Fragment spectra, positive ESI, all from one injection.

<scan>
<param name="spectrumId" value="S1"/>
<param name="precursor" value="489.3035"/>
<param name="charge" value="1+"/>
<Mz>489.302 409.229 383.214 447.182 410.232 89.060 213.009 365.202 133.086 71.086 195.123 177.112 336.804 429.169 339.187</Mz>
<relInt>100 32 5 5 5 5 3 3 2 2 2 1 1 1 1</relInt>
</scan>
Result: Tentative composition C23H46NaO9+. This ion alone may not settle the call. Retention time: 1240 s.

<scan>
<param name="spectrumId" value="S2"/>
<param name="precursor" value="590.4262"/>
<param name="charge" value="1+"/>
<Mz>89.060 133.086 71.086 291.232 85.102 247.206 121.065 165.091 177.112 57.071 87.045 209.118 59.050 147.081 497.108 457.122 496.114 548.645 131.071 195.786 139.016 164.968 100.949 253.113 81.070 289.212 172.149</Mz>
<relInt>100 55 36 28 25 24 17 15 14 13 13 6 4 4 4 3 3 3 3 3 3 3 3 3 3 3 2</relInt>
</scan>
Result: [M+NH4]+ of C31H56O9; a weak lead is CCCCCCCCCc1ccc(OCCOCCOCCOCCOCCOCCOCCOCCO)cc1 or something close to it. Class: Phenol ethers. Retention time: 1242 s.
Structure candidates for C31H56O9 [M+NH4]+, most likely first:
- CCCCCCCCCc1ccc(OCCOCCOCCOCCOCCOCCOCCOCCO)cc1: 42%
- CCCCCCC(C)(C)c1ccc(OCCOCCOCCOCCOCCOCCOCCOCCO)cc1: 7%
- CCC(C)CCC(CC)c1ccc(OCCOCCOCCOCCOCCOCCOCCOCCO)cc1: 3%
- something else: 48%
Peaks:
- 291.232 = C19H31O2+
- 247.206 = C17H27O+
- 209.118 = C12H17O3+
- 165.091 = C10H13O2+
- 147.081 = C10H11O+
- 121.065 = C8H9O+
- 87.045 = C4H7O2+
- 85.102 = C6H13+
- 71.086 = C5H11+
- 59.050 = C3H7O+
- 57.071 = C4H9+

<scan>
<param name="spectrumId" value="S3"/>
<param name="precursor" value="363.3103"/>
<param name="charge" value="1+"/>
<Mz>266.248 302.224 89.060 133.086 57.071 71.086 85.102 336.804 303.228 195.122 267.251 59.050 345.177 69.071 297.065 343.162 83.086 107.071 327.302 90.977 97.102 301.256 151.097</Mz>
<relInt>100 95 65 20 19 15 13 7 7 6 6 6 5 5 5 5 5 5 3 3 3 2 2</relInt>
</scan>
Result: Composition C20H43O5+; not identified further. Much of the strong signal is not assigned to this ion. Retention time: 1242 s.

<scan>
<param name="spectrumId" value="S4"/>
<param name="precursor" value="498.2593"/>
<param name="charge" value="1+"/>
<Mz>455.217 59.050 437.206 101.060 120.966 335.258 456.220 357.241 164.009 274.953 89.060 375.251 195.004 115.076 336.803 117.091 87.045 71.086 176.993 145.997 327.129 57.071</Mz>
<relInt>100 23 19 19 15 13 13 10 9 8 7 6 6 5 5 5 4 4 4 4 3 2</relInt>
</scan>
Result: Composition C23H42NNaO7P+; not identified further. Retention time: 1244 s.

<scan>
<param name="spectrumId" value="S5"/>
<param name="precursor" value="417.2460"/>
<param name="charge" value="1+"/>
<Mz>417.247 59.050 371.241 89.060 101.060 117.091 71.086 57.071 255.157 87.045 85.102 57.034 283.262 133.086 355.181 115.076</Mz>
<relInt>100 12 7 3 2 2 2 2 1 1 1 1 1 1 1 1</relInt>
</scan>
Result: Mass differences fit CH2O2 to 371.241. Fragments with one fitting formula: 133.086 C6H13O3+, 117.091 C6H13O2+, 101.060 C5H9O2+, 89.060 C4H9O2+, 87.045 C4H7O2+, 85.102 C6H13+, 71.086 C5H11+, 57.034 C3H5O+. Often a marker: 89.060 (polyethylene glycol unit); isomers are possible. Retention time: 1245 s.

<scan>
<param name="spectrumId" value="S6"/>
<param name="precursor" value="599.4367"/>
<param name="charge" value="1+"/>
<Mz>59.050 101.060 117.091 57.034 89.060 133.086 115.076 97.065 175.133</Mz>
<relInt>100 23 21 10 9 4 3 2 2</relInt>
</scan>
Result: [M+H]+ of C30H62O11; a weak lead is CC(O)COC(C)COC(C)COC(C)COC(C)COCC(C)OCC(C)OCC(C)OCC(C)OCC(C)O or something close to it. Class: Organooxygen compounds. Retention time: 1245 s.
Structure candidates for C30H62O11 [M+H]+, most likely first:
- PPG (10), CC(O)COC(C)COC(C)COC(C)COC(C)COC(C)COC(C)COC(C)COC(C)COC(C)CO: 30%
- CC(O)COC(C)COC(C)COC(C)COC(C)COCC(C)OCC(C)OCC(C)OCC(C)OCC(C)O: 13%
- something else: 57%
Peaks:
- 117.091 = C6H13O2+
- 101.060 = C5H9O2+
- 89.060 = C4H9O2+
- 59.050 = C3H7O+
- 57.034 = C3H5O+

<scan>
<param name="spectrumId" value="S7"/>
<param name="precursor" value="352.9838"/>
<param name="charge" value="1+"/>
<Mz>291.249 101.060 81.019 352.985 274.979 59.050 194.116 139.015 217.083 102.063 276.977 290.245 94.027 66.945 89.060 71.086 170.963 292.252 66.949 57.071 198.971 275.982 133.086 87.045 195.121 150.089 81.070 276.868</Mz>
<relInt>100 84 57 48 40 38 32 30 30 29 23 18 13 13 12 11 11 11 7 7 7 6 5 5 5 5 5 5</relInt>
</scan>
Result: Fragments with one fitting formula: 133.086 C6H13O3+, 101.060 C5H9O2+, 89.060 C4H9O2+, 87.045 C4H7O2+, 71.086 C5H11+. Retention time: 1246 s.

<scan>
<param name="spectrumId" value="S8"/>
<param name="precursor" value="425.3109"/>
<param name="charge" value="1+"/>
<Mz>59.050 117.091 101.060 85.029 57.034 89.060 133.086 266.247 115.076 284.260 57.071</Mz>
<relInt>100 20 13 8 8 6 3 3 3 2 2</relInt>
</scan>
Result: [M+H]+ of C21H44O8, probably PPG (7), CC(O)COC(C)COC(C)COC(C)COC(C)COC(C)COC(C)CO. Class: Organooxygen compounds. Retention time: 1246 s.
Structure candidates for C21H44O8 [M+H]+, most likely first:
- PPG (7), CC(O)COC(C)COC(C)COC(C)COC(C)COC(C)COC(C)CO: 72%
- something else: 28%
Peaks:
- 117.091 = C6H13O2+
- 101.060 = C5H9O2+
- 89.060 = C4H9O2+ (*COC(C)CO)
- 85.029 = C4H5O2+
- 59.050 = C3H7O+
- 57.034 = C3H5O+

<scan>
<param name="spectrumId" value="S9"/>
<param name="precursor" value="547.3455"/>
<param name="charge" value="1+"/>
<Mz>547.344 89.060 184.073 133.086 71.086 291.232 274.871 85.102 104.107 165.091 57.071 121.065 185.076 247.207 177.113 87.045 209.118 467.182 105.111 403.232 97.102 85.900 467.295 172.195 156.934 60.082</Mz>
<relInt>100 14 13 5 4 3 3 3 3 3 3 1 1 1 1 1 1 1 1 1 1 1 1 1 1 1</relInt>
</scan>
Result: Fragments with one fitting formula: 133.086 C6H13O3+, 121.065 C8H9O+, 104.107 C5H14NO+, 97.102 C7H13+, 89.060 C4H9O2+, 87.045 C4H7O2+, 85.102 C6H13+, 71.086 C5H11+. Often a marker: 133.086 (polyethylene glycol unit), 104.107 (choline), 89.060 (polyethylene glycol unit); isomers are possible. Retention time: 1246 s.

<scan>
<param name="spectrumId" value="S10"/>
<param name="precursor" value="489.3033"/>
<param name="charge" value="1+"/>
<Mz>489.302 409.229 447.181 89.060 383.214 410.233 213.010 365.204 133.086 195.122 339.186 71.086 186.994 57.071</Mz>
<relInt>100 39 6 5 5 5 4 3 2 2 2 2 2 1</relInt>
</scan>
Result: Tentative composition C23H46NaO9+. This ion alone may not settle the call. Retention time: 1247 s.

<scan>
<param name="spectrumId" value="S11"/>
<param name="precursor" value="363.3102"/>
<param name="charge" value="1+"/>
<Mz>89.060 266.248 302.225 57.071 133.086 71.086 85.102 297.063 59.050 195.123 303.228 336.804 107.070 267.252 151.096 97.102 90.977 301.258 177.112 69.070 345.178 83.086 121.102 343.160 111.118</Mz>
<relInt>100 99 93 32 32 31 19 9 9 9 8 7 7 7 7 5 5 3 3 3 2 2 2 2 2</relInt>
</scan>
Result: Likely 3,6,9,12-Tetraoxatetracosan-1-ol, CCCCCCCCCCCCOCCOCCOCCOCCO or a close isomer (C20H42O5, [M+H]+). Class: Organooxygen compounds. Retention time: 1248 s.
Structure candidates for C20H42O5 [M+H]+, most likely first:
- 3,6,9,12-Tetraoxatetracosan-1-ol, CCCCCCCCCCCCOCCOCCOCCOCCO: 27%
- something else: 73%
Peaks:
- 195.123 = C8H19O5+ (loss of C12H24)
- 151.096 = C6H15O4+
- 107.070 = C4H11O3+
- 97.102 = C7H13+
- 85.102 = C6H13+
- 71.086 = C5H11+
- 59.050 = C3H7O+
- 57.071 = C4H9+

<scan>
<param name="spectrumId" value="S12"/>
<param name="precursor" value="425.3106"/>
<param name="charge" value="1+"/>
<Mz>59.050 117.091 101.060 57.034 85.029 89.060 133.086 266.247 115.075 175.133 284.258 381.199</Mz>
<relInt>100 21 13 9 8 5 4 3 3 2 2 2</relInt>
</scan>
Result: [M+H]+ of C21H44O8, probably PPG (7), CC(O)COC(C)COC(C)COC(C)COC(C)COC(C)COC(C)CO. Class: Organooxygen compounds. Retention time: 1251 s.
Structure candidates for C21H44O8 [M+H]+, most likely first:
- PPG (7), CC(O)COC(C)COC(C)COC(C)COC(C)COC(C)COC(C)CO: 72%
- something else: 28%
Peaks:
- 117.091 = C6H13O2+
- 101.060 = C5H9O2+
- 89.060 = C4H9O2+ (*COC(C)CO)
- 85.029 = C4H5O2+
- 59.050 = C3H7O+
- 57.034 = C3H5O+

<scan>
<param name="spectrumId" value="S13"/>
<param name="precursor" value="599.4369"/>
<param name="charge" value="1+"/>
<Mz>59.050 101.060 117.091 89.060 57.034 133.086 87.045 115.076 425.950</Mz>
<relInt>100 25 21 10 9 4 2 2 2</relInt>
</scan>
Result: [M+H]+ of C30H62O11; a weak lead is CC(O)COC(C)COC(C)COC(C)COC(C)COCC(C)OCC(C)OCC(C)OCC(C)OCC(C)O or something close to it. Class: Organooxygen compounds. Retention time: 1252 s.
Structure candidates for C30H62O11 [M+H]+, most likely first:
- PPG (10), CC(O)COC(C)COC(C)COC(C)COC(C)COC(C)COC(C)COC(C)COC(C)COC(C)CO: 30%
- CC(O)COC(C)COC(C)COC(C)COC(C)COCC(C)OCC(C)OCC(C)OCC(C)OCC(C)O: 13%
- something else: 57%
Peaks:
- 133.086 = C6H13O3+
- 117.091 = C6H13O2+
- 101.060 = C5H9O2+
- 89.060 = C4H9O2+
- 59.050 = C3H7O+
- 57.034 = C3H5O+

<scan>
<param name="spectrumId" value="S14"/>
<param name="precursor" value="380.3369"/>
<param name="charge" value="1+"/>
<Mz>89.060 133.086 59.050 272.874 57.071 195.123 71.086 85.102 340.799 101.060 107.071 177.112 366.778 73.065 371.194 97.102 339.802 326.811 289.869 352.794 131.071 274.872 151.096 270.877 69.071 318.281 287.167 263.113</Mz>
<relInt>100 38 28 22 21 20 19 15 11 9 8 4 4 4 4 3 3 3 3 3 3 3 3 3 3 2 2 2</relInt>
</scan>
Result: Likely 3,6,9,12-Tetraoxatetracosan-1-ol, CCCCCCCCCCCCOCCOCCOCCOCCO or a close isomer (C20H42O5, [M+NH4]+). Class: Organooxygen compounds. Retention time: 1253 s.
Structure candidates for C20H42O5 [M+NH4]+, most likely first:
- 3,6,9,12-Tetraoxatetracosan-1-ol, CCCCCCCCCCCCOCCOCCOCCOCCO: 77%
- 2-[2-[2-[2-(5-methylundecoxy)ethoxy]ethoxy]ethoxy]ethanol, CCCCCCC(C)CCCCOCCOCCOCCOCCO: 5%
- something else: 18%
Peaks:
- 195.123 = C8H19O5+ (loss of C12H27N)
- 107.071 = C4H11O3+
- 101.060 = C5H9O2+
- 85.102 = C6H13+
- 71.086 = C5H11+
- 59.050 = C3H7O+
- 57.071 = C4H9+

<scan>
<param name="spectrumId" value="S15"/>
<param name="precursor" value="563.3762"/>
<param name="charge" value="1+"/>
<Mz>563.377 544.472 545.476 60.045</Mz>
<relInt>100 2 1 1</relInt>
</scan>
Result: Composition C27H56NaO10+; not identified further. This ion alone may not settle the call. Retention time: 1254 s.

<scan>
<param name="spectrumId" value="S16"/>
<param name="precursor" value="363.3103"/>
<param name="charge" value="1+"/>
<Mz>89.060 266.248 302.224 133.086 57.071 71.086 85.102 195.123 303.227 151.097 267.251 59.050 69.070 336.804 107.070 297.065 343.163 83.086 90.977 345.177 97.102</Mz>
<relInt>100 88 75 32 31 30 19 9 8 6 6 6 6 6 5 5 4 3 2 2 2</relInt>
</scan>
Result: Likely 3,6,9,12-Tetraoxatetracosan-1-ol, CCCCCCCCCCCCOCCOCCOCCOCCO or a close isomer (C20H42O5, [M+H]+). Class: Organooxygen compounds. Retention time: 1254 s.
Structure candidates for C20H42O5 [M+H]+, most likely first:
- 3,6,9,12-Tetraoxatetracosan-1-ol, CCCCCCCCCCCCOCCOCCOCCOCCO: 27%
- something else: 73%
Peaks:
- 195.123 = C8H19O5+ (loss of C12H24)
- 151.097 = C6H15O4+
- 107.070 = C4H11O3+
- 85.102 = C6H13+
- 71.086 = C5H11+
- 69.070 = C5H9+
- 59.050 = C3H7O+
- 57.071 = C4H9+

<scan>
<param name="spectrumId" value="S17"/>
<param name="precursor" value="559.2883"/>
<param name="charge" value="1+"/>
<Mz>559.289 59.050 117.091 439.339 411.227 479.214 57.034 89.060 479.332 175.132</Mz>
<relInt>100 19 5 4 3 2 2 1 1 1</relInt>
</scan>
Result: Fragments with one fitting formula: 117.091 C6H13O2+, 89.060 C4H9O2+, 57.034 C3H5O+. Retention time: 1256 s.

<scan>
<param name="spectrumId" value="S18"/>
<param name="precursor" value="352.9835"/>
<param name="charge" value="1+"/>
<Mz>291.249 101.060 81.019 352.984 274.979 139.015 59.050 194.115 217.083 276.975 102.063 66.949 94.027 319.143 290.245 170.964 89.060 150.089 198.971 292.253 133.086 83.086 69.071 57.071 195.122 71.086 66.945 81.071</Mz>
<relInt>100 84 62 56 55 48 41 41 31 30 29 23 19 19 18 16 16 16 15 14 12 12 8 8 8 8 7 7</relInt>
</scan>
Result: Fragments with one fitting formula: 133.086 C6H13O3+, 101.060 C5H9O2+, 89.060 C4H9O2+, 83.086 C6H11+, 81.071 C6H9+, 69.071 C5H9+. Often a marker: 89.060 (polyethylene glycol unit); isomers are possible. Retention time: 1257 s.

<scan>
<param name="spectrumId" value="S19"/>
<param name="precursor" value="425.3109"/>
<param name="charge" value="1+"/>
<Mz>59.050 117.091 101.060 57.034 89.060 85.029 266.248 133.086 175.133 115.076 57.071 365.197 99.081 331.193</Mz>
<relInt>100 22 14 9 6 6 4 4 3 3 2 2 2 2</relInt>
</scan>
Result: [M+H]+ of C21H44O8, probably PPG (7), CC(O)COC(C)COC(C)COC(C)COC(C)COC(C)COC(C)CO. Class: Organooxygen compounds. Retention time: 1257 s.
Structure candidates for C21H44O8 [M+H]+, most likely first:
- PPG (7), CC(O)COC(C)COC(C)COC(C)COC(C)COC(C)COC(C)CO: 71%
- something else: 29%
Peaks:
- 117.091 = C6H13O2+
- 101.060 = C5H9O2+
- 89.060 = C4H9O2+ (*COC(C)CO)
- 85.029 = C4H5O2+
- 59.050 = C3H7O+
- 57.034 = C3H5O+

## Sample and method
Sample origin: Bathymodiolus brooksi
MS platform: Q Exactive
Preparation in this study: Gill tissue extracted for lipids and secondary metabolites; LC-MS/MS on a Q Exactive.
Material: gill tissue
Project: Bathymodiolus comp
Tags: metabolomics
